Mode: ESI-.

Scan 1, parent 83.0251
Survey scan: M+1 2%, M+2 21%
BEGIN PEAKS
41.0146	30
54.5332	7
55.2321	8
56.4214	8
68.0017	8 = C2N2O-•
75.6197	6
83.0251	100 = C3H3N2O- precursor
END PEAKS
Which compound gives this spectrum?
Ion C3H3N2O-, likely [M-H]- of C3H4N2O; structure open. Estimated probability 0.99. Retention time: 359 s. Energy setting: 77.
Chance of each structure for C3H4N2O [M-H]-: N-cyanoacetamide, CC(=O)NC#N 0.39 | something else 0.61

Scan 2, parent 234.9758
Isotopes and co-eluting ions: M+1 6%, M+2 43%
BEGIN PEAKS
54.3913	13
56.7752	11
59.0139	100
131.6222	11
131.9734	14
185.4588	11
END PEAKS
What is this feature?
Reads as inorganic or metal-containing ion. This scan alone may not settle the call. Estimated probability 0.78. Retention time: 359 s. Energy setting: 77.

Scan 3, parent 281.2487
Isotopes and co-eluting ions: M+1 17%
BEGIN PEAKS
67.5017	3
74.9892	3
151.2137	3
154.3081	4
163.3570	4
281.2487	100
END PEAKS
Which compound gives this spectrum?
Ion formula C18H33O2-; adduct and structure open. This scan alone may not settle the call. Retention time: 360 s. Energy setting: 77.

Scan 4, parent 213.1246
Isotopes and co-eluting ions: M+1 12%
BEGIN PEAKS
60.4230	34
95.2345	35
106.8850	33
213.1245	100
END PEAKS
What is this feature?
Ion formula C10H17N2O3-; adduct and structure open. This scan alone may not settle the call. Much of the strong signal is not assigned to this ion. Retention time: 360 s. Energy setting: 77.

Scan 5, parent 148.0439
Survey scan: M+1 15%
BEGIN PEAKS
43.3841	6
46.9962	100 = CH3S-
47.5104	6
50.5880	5
66.7043	6
68.3472	6
72.7710	6
80.8323	5
END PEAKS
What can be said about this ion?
[M-H]- of C5H11NO2S; best candidate, uncertain: Methionine, CSCCC(N)C(=O)O. This scan alone may not settle the call. Estimated probability 0.56. Retention time: 360 s. Energy setting: 77.
Chance of each structure for C5H11NO2S [M-H]-: Methionine, CSCCC(N)C(=O)O 0.56 | something else 0.44

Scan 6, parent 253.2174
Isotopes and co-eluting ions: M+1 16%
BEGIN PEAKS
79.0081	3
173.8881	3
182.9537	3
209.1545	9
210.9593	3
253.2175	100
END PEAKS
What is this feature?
Ion C16H29O2-, likely [M-H]- of C16H30O2; structure open. Retention time: 360 s. Energy setting: 77.

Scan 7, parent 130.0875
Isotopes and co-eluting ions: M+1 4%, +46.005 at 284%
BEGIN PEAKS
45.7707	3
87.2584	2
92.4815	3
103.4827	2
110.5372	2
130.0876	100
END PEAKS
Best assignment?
Ion formula C6H12NO2-; adduct and structure open. This scan alone may not settle the call. Retention time: 361 s. Energy setting: 77.

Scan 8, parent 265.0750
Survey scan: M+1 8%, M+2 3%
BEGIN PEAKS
59.0141	100 = C2H3O2-
97.8464	27
100.4114	24
104.9022	24
259.8887	24
END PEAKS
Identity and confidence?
Tentative composition C10H17O6S-. This scan alone may not settle the call. Estimated probability 0.87. Retention time: 361 s. Energy setting: 77.

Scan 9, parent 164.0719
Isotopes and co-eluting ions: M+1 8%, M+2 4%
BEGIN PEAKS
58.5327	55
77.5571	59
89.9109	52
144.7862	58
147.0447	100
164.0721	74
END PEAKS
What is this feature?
Ion formula C9H10NO2-; adduct and structure open. This scan alone may not settle the call. Much of the strong signal is not assigned to this ion. Retention time: 361 s. Energy setting: 77.

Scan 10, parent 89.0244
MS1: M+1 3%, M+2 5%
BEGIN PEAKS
41.0033	6 = C2HO- (CH4O2 lost)
41.5063	5
43.0191	37 = C2H3O- (CH2O2 lost)
46.5418	5
75.6936	5
79.5719	4
89.0245	100 = C3H5O3- precursor
END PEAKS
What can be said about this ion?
Ion formula C3H5O3-; adduct and structure open. Estimated probability 1.00. Retention time: 361 s. Energy setting: 77.

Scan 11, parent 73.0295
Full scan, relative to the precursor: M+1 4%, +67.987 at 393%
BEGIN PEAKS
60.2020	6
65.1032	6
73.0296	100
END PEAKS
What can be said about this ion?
Ion formula C3H5O2-; adduct and structure open. This scan alone may not settle the call. Retention time: 361 s. Energy setting: 77.

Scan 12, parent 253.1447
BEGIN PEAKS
66.0593	33
180.8615	37
209.1554	100 = C13H21O2- (CO2 lost)
END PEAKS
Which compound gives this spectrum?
Ion C14H21O4-, likely [M-H]- of C14H22O4; structure open. Estimated probability 0.78. The spectrum may be mixed. Retention time: 361 s. Energy setting: 77.
Chance of each structure for C14H22O4 [M-H]-: C=C1C(=O)OC(CCCCCCCC)C1C(=O)O 0.30 | 4-methyl-2-octyl-5-oxo-2H-furan-3-carboxylic acid, CCCCCCCCC1OC(=O)C(C)=C1C(=O)O 0.03 | something else 0.67

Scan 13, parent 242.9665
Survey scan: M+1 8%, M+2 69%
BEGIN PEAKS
59.0139	100 = C2H3O2-
62.9807	21
123.4437	18
END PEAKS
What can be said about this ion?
Ion C9H8BrO3-, likely [M-H]- of C9H9BrO3; structure open. This scan alone may not settle the call. Estimated probability 0.82. Retention time: 361 s. Energy setting: 77.
Chance of each structure for C9H9BrO3 [M-H]-: (3-bromo-4-hydroxyphenyl)methyl acetate, CC(=O)OCc1ccc(O)c(Br)c1 0.15 | (3-bromo-2-hydroxyphenyl)methyl acetate, CC(=O)OCc1cccc(Br)c1O 0.03 | something else 0.82

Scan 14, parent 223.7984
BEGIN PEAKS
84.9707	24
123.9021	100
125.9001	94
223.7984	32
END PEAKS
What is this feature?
Reads as inorganic or metal-containing ion. This scan alone may not settle the call. Estimated probability 0.78. Retention time: 362 s. Energy setting: 77.

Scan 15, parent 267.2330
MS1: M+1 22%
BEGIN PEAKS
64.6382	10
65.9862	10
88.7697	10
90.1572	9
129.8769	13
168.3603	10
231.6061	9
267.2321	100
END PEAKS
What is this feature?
Tentative composition C17H31O2-. This scan alone may not settle the call. Retention time: 362 s. Energy setting: 77.

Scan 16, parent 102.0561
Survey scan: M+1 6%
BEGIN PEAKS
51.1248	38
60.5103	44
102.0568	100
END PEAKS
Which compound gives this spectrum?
Ion formula C4H8NO2-; adduct and structure open. This scan alone may not settle the call. Retention time: 362 s. Energy setting: 77.

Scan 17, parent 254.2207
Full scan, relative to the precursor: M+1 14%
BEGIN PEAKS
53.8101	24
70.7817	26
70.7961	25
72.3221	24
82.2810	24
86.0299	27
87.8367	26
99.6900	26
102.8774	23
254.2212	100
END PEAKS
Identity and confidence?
Tentative composition C16H29O2-. What was isolated is the M+1 isotope of that ion. Retention time: 362 s. Energy setting: 77.

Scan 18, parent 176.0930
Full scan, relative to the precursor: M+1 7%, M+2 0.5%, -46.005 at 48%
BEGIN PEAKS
53.3604	15
59.0139	100 = C2H3O2-
64.5159	14
104.6382	14
END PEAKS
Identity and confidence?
Ion formula C7H14NO4-; adduct and structure open. This scan alone may not settle the call. Estimated probability 0.97. Retention time: 363 s. Energy setting: 77.

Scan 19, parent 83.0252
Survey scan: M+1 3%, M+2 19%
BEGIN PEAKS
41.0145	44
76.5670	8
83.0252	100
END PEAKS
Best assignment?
Ion C3H3N2O-, likely [M-H]- of C3H4N2O; structure open. This scan alone may not settle the call. Estimated probability 0.91. Retention time: 363 s. Energy setting: 77.
Chance of each structure for C3H4N2O [M-H]-: N-cyanoacetamide, CC(=O)NC#N 0.41 | something else 0.59

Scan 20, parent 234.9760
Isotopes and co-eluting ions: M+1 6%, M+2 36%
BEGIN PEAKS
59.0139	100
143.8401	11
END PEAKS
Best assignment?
Reads as inorganic or metal-containing ion. This scan alone may not settle the call. Estimated probability 0.78. Retention time: 363 s. Energy setting: 77.

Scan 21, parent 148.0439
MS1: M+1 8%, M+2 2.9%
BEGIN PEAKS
46.9961	100 = CH3S-
64.8612	6
END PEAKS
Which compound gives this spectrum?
[M-H]- of C5H11NO2S; best candidate, uncertain: Methionine, CSCCC(N)C(=O)O. This scan alone may not settle the call. Estimated probability 0.56. Retention time: 364 s. Energy setting: 77.
Chance of each structure for C5H11NO2S [M-H]-: Methionine, CSCCC(N)C(=O)O 0.56 | something else 0.44

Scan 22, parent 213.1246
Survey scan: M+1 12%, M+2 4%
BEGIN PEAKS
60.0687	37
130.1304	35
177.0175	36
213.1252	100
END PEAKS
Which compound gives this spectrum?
Tentative composition C10H17N2O3-. Retention time: 364 s. Energy setting: 77.

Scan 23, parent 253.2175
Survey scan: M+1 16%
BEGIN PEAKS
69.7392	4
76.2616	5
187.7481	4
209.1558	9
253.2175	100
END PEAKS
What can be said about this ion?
Ion formula C16H29O2-; adduct and structure open. This scan alone may not settle the call. Retention time: 364 s. Energy setting: 77.

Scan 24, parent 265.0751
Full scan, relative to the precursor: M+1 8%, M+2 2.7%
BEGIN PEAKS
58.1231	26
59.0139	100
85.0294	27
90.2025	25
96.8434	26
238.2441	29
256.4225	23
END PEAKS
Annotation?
Tentative composition C10H17O6S-. This scan alone may not settle the call. Much of the strong signal is not assigned to this ion. Retention time: 364 s. Energy setting: 77.

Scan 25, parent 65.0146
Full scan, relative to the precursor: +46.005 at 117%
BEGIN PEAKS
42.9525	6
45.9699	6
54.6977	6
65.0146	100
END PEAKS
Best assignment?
Tentative composition C3HN2-. This scan alone may not settle the call. Retention time: 364 s. Energy setting: 77.

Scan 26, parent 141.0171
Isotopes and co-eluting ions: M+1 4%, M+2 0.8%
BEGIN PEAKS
59.0139	100 = C2H3O2- (C2H3NaO2 lost)
END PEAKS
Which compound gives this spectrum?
Tentative composition C4H6NaO4-. This ion alone may not settle the call. Estimated probability 0.87. Retention time: 365 s. Energy setting: 77.

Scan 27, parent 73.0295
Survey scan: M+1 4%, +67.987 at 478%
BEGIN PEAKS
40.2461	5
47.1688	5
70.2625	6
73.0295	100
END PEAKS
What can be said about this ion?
Ion formula C3H5O2-; adduct and structure open. This scan alone may not settle the call. Retention time: 365 s. Energy setting: 77.

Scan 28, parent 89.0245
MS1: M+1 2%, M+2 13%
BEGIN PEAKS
43.0190	43 = C2H3O- (CH2O2 lost)
46.3832	10
53.6983	9
89.0246	100 = C3H5O3- precursor
END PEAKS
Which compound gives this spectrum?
Ion formula C3H5O3-; adduct and structure open. This scan alone may not settle the call. Estimated probability 0.98. Retention time: 365 s. Energy setting: 77.

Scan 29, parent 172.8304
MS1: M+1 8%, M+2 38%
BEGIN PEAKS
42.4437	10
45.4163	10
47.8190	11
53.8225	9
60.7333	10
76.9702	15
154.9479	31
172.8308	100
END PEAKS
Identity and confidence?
Reads as inorganic or metal-containing ion. This scan alone may not settle the call. Estimated probability 0.78. Retention time: 366 s. Energy setting: 77.

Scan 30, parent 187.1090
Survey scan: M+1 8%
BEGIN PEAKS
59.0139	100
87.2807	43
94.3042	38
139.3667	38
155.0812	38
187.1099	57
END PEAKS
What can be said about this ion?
Ion formula C8H15N2O3-; adduct and structure open. This scan alone may not settle the call. Retention time: 366 s. Energy setting: 77.

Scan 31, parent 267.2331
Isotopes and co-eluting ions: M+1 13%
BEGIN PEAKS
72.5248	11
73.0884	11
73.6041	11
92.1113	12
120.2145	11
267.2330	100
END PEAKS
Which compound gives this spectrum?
Ion formula C17H31O2-; adduct and structure open. This scan alone may not settle the call. Retention time: 366 s. Energy setting: 77.

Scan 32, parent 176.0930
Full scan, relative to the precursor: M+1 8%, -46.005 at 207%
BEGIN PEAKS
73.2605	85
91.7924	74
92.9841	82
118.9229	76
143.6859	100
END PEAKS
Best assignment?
Ion formula C7H14NO4-; adduct and structure open. This scan alone may not settle the call. Much of the strong signal is not assigned to this ion. Retention time: 367 s. Energy setting: 77.

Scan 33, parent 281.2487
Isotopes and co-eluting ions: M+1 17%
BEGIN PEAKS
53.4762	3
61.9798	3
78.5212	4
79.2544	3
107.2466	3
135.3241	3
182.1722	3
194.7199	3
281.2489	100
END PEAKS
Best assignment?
Tentative composition C18H33O2-. This scan alone may not settle the call. Retention time: 367 s. Energy setting: 77.

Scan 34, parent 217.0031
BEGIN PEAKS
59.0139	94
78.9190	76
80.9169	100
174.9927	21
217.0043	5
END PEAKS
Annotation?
No annotation. The spectrum may be mixed. Retention time: 368 s. Energy setting: 77.

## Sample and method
Species: Escherichia coli
MS platform: Thermo Orbitrap Exploris 240
Sample: treatment: untreated growth control; material: bacterial cell pellet; strain: clinical isolate; time: 0 h
Title: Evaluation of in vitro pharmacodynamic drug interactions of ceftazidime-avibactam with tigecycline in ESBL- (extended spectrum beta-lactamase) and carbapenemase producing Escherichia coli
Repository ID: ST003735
